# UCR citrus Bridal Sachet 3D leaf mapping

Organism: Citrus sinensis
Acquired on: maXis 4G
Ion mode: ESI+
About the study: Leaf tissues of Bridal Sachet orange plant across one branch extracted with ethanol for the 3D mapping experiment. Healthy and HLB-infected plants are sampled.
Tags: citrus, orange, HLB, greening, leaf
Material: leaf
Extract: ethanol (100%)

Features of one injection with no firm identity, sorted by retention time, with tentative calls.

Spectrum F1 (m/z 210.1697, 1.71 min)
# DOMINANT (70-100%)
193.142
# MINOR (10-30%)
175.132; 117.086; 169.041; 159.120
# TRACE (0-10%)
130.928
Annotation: Tentative composition C9H24NO4+.
Peaks: 193.142 = C9H21O4+; 175.132 = C9H19O3+

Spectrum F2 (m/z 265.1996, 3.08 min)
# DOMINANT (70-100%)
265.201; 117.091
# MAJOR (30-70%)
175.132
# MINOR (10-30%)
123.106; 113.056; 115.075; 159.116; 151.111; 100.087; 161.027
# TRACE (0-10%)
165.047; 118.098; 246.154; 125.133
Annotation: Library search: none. Ranked ion formulas (unconfirmed): C13H29O5+ (score 0.18, explains 58%).

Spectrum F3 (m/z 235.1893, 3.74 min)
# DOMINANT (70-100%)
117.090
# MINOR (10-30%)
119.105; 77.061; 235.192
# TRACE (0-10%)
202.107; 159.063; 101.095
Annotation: Tentative composition C12H27O4+.
Peaks: 119.105 = C6H15O2+; 117.090 = C6H13O2+; 101.095 = C6H13O+

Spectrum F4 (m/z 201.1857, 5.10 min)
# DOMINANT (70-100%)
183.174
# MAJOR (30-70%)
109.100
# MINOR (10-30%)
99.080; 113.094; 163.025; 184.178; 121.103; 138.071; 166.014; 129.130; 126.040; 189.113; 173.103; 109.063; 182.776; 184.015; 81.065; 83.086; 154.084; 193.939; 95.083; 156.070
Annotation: Tentative composition C12H25O2+. Much of the strong signal is not assigned to this ion.

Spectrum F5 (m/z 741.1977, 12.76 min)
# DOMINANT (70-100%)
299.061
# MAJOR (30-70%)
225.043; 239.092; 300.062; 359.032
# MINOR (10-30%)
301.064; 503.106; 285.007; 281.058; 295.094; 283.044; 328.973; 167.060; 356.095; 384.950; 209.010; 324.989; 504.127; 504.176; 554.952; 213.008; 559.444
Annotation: Likely siloxane background ion. A better scan would help confirm this.
